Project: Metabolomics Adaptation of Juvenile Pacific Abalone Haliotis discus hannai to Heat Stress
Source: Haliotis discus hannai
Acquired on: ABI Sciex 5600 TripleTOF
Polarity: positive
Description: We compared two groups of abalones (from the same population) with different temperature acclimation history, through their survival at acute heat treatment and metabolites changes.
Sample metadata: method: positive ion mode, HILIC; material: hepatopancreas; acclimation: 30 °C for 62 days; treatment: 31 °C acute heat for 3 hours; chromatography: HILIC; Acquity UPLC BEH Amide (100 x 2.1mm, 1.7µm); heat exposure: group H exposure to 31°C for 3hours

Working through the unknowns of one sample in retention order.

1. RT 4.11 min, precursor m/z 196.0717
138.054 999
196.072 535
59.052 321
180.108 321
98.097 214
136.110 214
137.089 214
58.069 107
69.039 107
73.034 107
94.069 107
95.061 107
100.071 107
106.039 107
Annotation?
Losses from the precursor: H3PO4 to 98.097.

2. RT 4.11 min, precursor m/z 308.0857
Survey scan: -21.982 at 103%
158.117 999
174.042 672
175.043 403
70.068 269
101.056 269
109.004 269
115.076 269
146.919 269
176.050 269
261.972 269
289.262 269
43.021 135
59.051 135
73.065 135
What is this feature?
By mass alone: 59.051 C3H7O+.

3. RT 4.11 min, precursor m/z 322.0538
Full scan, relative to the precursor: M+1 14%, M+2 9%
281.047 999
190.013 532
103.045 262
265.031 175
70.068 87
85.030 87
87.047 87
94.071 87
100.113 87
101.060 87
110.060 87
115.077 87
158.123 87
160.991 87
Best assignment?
Composition C10H13KN5O5+; not identified further. Another ion of the same compound would help confirm this. Much of the strong signal is not assigned to this ion.
